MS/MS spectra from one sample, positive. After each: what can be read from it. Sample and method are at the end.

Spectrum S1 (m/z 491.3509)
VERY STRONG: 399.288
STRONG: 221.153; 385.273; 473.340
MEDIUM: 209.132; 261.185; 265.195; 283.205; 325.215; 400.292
Precursor loses H2O to 473.340. Tentative formulas, best first: C33H47O3+, score 0.86. Under C33H47O3+: fragments: 473.340 C33H45O2+, 399.288 C26H39O3+, 385.273 C25H37O3+, 283.205 C20H27O+, 265.195 C20H25+, 261.185 C17H25O2+, 221.153 C14H21O2+, 209.132 C16H17+. Elutes at 24.7 min.

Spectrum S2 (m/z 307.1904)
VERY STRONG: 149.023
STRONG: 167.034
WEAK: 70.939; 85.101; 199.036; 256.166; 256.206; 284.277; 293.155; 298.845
Tentative formulas, best first: C18H27O4+, score 0.56. The first would be C18H26O4 as [M+H]+. Under C18H27O4+: fragments: 167.034 C8H7O4+, 149.023 C8H5O3+. Elutes at 25.5 min.

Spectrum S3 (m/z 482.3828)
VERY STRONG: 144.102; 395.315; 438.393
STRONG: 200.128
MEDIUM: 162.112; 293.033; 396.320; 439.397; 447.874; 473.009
Precursor loses CO2 to 438.393. Tentative formulas, best first: C28H52NO5+, score 0.31. Elutes at 26.4 min.

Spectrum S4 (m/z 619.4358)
VERY STRONG: 601.424 [C40H57O4+ loss of H2O]
STRONG: 391.282; 583.413 [C40H55O3+ loss of 2 H2O]
MEDIUM: 221.153; 251.927; 256.198; 336.068; 447.871; 538.366 [C34H50O5+•]; 600.412
Tentative composition C40H59O5+. (p = 0.61). Elutes at 26.5 min.

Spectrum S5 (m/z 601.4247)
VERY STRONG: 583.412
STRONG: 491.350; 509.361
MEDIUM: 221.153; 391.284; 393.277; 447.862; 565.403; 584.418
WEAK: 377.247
Tentative composition C40H57O4+. Elutes at 27.4 min.

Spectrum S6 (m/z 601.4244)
VERY STRONG: 583.413 [C40H55O3+ loss of H2O]
STRONG: 491.351 [C33H47O3+]; 509.362 [C33H49O4+ loss of C7H8]; 565.403 [C40H53O2+ loss of 2 H2O]
MEDIUM: 221.153 [C14H21O2+]; 391.283 [C24H39O4+]
WEAK: 301.216; 375.267; 393.278; 584.420
Tentative composition C40H57O4+. (p = 0.73). Elutes at 27.9 min.

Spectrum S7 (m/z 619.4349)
VERY STRONG: 601.424 [C40H57O4+ loss of H2O]
STRONG: 583.413 [C40H55O3+ loss of 2 H2O]; 619.436 [C40H59O5+ precursor]
MEDIUM: 221.153 [C14H21O2+]; 256.228; 302.723; 391.285 [C24H39O4+]; 437.234 [C27H33O5+]; 538.370; 600.416
Tentative composition C40H59O5+. A better scan would help confirm this. (p = 0.71). Elutes at 28.1 min.

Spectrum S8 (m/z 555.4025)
VERY STRONG: 463.356 [C32H47O2+ loss of CH9NaO3]; 537.392 [C33H54NaO4+ loss of H2O]
STRONG: 445.346 [C32H45O+]; 481.366 [C30H50NaO3+ loss of C3H6O2]
MEDIUM: 199.040; 229.158; 256.214; 329.028; 447.844; 527.406 [C32H56NaO4+ loss of CO]
Tentative composition C33H56NaO5+. (p = 0.71). Elutes at 28.7 min.

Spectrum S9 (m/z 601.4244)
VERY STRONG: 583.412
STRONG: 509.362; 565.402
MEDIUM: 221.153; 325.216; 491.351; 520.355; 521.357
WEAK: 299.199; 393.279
Tentative composition C40H57O4+. Elutes at 28.8 min.

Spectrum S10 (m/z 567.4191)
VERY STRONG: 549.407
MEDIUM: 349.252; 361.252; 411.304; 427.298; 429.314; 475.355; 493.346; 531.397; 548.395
Ion C40H55O2+, likely [M+H]+ of C40H54O2; structure open. Elutes at 29.3 min.

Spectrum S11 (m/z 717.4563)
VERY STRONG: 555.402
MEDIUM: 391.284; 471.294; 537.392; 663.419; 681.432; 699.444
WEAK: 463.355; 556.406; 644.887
Precursor loses H2O to 699.444, C6H10O5 to 555.402. Elutes at 29.8 min.

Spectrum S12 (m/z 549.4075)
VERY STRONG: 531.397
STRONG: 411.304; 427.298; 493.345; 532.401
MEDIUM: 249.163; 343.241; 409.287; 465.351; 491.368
Precursor loses H2O to 531.397, C4H8 to 493.345. Elutes at 30.0 min.

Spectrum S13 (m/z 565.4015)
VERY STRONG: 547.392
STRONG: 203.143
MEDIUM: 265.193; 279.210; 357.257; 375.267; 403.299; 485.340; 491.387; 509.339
Precursor loses H2O to 547.392. Tentative formulas, best first: C38H54NaO2+, score 0.17. Elutes at 30.3 min.

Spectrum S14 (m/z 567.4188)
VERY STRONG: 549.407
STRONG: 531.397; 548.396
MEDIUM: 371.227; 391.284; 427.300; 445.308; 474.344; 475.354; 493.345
Precursor loses H2O to 549.407, 2 H2O to 531.397. Tentative formulas, best first: C32H59N2O4S+, score 0.40. Elutes at 30.6 min.

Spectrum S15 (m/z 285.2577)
VERY STRONG: 187.148 [C14H19+ loss of C7H14]; 201.164 [C15H21+ loss of C6H12]; 215.179 [C16H23+ loss of C5H10]; 222.969
STRONG: 173.132 [C13H17+]; 175.148 [C13H19+]; 186.992; 229.195 [C17H25+ loss of C4H8]; 243.210 [C18H27+ loss of C3H6]; 257.226 [C19H29+ loss of C2H4]
Tentative composition C21H33+. (p = 0.78). Elutes at 31.6 min.

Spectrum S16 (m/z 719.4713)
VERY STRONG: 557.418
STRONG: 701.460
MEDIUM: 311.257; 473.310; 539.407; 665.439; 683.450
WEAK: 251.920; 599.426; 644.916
Precursor loses H2O to 701.460, 2 H2O to 683.450, C6H10O5 to 557.418. Elutes at 32.2 min.

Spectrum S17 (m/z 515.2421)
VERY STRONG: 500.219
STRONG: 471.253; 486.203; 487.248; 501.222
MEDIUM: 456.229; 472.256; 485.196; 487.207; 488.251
Precursor loses CO to 487.248, CO2 to 471.253. Elutes at 32.3 min.

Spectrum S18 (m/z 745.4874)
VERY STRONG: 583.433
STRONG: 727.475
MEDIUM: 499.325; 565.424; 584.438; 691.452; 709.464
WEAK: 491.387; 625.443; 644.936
Precursor loses H2O to 727.475, C6H10O5 to 583.433. Elutes at 32.6 min.

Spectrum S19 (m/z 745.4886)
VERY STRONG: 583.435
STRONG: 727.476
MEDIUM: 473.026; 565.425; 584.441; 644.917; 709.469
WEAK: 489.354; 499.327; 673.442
Precursor loses H2O to 727.476, C6H10O5 to 583.435. Elutes at 33.3 min.

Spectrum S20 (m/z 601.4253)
VERY STRONG: 583.415 [C40H55O3+ loss of H2O]
STRONG: 491.353 [C33H47O3+]; 509.363 [C33H49O4+ loss of C7H8]
MEDIUM: 221.154 [C14H21O2+]; 301.217 [C20H29O2+]; 393.280 [C27H37O2+]; 565.405 [C40H53O2+ loss of 2 H2O]; 584.418
WEAK: 375.268; 510.367
Tentative composition C40H57O4+. (p = 0.73). Elutes at 33.7 min.

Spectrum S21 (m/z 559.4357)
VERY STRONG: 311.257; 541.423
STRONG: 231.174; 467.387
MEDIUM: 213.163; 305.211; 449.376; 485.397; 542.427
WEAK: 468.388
Composition C35H59O5+; not identified further. Elutes at 38.0 min.

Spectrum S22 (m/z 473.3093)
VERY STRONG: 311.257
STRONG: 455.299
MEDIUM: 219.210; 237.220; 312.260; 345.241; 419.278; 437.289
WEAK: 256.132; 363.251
Precursor loses H2O to 455.299, 3 H2O to 419.278, C6H10O5 to 311.257. Elutes at 38.0 min.

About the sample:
Organism or sample type: Cladophora sp.
Mass spectrometer: LTQ Orbitrap
Sample: extract: ethyl acetate; material: seaweed tissue extract
Dataset: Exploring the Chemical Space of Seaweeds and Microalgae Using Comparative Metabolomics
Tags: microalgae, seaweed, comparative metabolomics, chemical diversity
